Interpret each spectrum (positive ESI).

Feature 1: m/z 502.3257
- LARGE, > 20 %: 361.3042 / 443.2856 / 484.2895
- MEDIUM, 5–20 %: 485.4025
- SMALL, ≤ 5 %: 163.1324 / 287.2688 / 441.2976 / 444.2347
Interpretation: Best ion formula, uncertain: C26H49NO6P+. This scan alone may not settle the call. Retention time: 6.8 min.

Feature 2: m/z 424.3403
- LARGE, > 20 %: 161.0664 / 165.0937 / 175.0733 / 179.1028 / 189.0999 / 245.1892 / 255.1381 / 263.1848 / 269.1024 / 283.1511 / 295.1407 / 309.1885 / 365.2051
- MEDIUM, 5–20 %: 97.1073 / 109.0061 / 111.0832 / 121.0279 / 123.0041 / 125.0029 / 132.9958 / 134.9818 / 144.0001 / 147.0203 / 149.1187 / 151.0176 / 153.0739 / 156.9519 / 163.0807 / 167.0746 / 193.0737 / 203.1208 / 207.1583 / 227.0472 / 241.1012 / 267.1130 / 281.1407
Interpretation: Best ion formula, uncertain: C25H46NO4+. This scan alone may not settle the call. Retention time: 6.5 min.

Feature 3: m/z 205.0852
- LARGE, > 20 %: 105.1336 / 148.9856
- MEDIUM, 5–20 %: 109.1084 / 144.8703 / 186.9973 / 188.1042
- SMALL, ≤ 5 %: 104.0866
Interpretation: Best ion formula, uncertain: C12H13O3+. This scan alone may not settle the call. Some main peaks are unassigned, so the spectrum may be mixed. Retention time: 6.3 min.

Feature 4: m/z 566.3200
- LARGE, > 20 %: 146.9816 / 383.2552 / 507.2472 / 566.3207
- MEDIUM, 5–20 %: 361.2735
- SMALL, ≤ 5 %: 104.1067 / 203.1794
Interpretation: Probably LPC 20:4, C28H50NO7P, as [M+Na]+. Retention time: 6.5 min.
Peak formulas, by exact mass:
  566.3207 C28H50NNaO7P+ precursor
  507.2472 C25H41NaO7P+ (C3H9N lost)
  361.2735 C23H37O3+
  146.9816 C2H5NaO4P+

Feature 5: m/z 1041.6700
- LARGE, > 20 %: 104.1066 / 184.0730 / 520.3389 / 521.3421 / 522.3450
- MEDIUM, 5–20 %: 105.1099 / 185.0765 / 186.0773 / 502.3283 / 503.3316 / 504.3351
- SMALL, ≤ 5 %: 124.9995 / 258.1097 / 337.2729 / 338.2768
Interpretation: Best ion formula, uncertain: C52H101N2O14P2+. What was isolated is the M+2 isotope of that ion. Retention time: 6.8 min.

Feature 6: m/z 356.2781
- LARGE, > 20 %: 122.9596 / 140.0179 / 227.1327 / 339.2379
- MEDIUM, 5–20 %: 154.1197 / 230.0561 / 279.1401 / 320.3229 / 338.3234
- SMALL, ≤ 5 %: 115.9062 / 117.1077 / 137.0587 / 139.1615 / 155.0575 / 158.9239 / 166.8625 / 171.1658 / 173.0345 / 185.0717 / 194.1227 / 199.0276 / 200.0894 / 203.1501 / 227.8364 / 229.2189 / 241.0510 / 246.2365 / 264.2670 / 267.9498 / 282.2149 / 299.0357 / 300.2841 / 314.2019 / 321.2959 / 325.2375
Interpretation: Best ion formula, uncertain: C20H38NO4+. Some main peaks are unassigned, so the spectrum may be mixed. Retention time: 6.3 min.

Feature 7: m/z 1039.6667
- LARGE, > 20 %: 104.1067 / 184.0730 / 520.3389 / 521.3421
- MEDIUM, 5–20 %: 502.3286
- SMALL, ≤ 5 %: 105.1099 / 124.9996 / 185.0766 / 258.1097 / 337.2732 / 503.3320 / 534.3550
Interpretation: Best ion formula, uncertain: C52H101N2O14P2+. Class: Glycerophospholipids. Retention time: 6.8 min.
Peak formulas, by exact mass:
  184.0730 C5H15NO4P+
  104.1067 C5H14NO+

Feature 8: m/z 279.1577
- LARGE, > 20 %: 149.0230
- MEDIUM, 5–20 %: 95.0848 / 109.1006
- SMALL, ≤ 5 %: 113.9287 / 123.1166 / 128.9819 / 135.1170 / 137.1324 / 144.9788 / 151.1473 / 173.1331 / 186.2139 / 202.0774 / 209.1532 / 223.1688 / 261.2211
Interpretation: Tentatively Dibutyl phthalate, CCCCOC(=O)c1ccccc1C(=O)OCCCC or a related isomer (C16H22O4, [M+H]+). Class: Benzene and substituted derivatives. Retention time: 6.2 min.
Candidates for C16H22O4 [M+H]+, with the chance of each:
  Dibutyl phthalate, CCCCOC(=O)c1ccccc1C(=O)OCCCC (51%)
  Diisobutyl phthalate, CC(C)COC(=O)c1ccccc1C(=O)OCC(C)C (7%)
  MEHP, CCCCC(CC)COC(=O)c1ccccc1C(=O)O (5%)
  other (37%)
Peak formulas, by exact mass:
  149.0230 C8H5O3+ (C8H18O lost)
  123.1166 C9H15+ (C7H8O4 lost)
  109.1006 C8H13+ (C8H10O4 lost)
  95.0848 C7H11+ (C9H12O4 lost)

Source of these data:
Acquired on: LTQ Velos ETD
Study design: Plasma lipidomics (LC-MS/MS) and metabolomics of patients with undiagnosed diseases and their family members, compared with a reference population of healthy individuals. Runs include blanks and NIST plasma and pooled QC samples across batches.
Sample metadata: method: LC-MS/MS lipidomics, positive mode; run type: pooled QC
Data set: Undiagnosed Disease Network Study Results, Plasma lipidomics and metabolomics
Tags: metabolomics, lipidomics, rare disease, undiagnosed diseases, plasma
